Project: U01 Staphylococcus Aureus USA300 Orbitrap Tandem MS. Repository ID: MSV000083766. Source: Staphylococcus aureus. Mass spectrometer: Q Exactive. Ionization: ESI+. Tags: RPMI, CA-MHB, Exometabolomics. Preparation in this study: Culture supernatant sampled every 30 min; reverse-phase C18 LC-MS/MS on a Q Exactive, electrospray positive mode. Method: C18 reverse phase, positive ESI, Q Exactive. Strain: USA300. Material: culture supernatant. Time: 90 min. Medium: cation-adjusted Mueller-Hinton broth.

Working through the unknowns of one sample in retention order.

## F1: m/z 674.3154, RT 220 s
m/z 70.0655 (100) [C4H8N+]
m/z 84.0447 (3)
m/z 86.0967 (15) [C5H12N+]
m/z 91.9122 (5)
m/z 103.0587 (2)
m/z 104.0528 (2)
m/z 120.0813 (17) [C8H10N+]
m/z 139.8967 (2)
m/z 183.1500 (25) [C10H19N2O+]
m/z 200.1039 (15) [C8H14N3O3+]
m/z 201.0881 (17)
m/z 211.1453 (3)
m/z 217.1340 (17) [C13H17N2O+]
m/z 218.1044 (2)
m/z 218.1143 (9) [C8H16N3O4+]
m/z 226.1189 (5) [C10H16N3O3+]
m/z 245.1290 (4) [C14H17N2O2+]
m/z 339.2033 (5)
m/z 385.8865 (3)
m/z 387.7572 (3)
m/z 391.4262 (3)
m/z 428.2509 (16)
m/z 455.1473 (3)
m/z 499.4202 (3)
m/z 586.9354 (4)
m/z 588.7416 (3)
Result: Likely formula C28H47N7O10S ([M+H]+, ion C28H48N7O10S+). This scan alone may not settle the call. Estimated probability 0.79.

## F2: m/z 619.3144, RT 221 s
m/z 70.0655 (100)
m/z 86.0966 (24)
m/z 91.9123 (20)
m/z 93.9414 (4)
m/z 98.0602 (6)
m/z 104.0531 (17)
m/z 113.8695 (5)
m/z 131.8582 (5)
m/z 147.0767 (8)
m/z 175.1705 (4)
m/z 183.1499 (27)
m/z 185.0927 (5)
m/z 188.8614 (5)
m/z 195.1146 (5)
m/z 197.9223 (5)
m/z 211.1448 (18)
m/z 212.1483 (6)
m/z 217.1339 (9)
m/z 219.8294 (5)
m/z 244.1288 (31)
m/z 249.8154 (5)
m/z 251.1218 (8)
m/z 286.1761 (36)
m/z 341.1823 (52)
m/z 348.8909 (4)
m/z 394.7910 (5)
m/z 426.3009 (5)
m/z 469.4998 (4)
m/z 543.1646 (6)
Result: Small ions: 147.0767 C5H11N2O3+, 98.0602 C5H8NO+, 86.0966 C5H12N+, 70.0655 C4H8N+. No formula scored well. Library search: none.

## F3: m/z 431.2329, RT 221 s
m/z 70.0655 (85) [C4H8N+]
m/z 71.0689 (3)
m/z 72.0811 (2)
m/z 86.0967 (14) [C5H12N+]
m/z 127.0872 (2)
m/z 129.1029 (2)
m/z 157.1337 (12) [C8H17N2O+]
m/z 185.1290 (2)
m/z 229.1551 (4)
m/z 247.1114 (100) [C10H19N2O3S+]
m/z 248.1149 (12)
Result: [M+H]+ of C19H34N4O5S; a weak lead is CSCCC(NC(=O)C1CCCN1C(=O)C(CC(C)C)NC(=O)C(C)N)C(=O)O or something close to it. Estimated probability 0.52.
Candidates for C19H34N4O5S [M+H]+, with the chance of each: CCC(C)C(NC(=O)C(C)N)C(=O)N1CCCC1C(=O)NC(CCSC)C(=O)O: 0.26 | CSCCC(NC(=O)C1CCCN1C(=O)C(CC(C)C)NC(=O)C(C)N)C(=O)O: 0.16 | none of these: 0.58
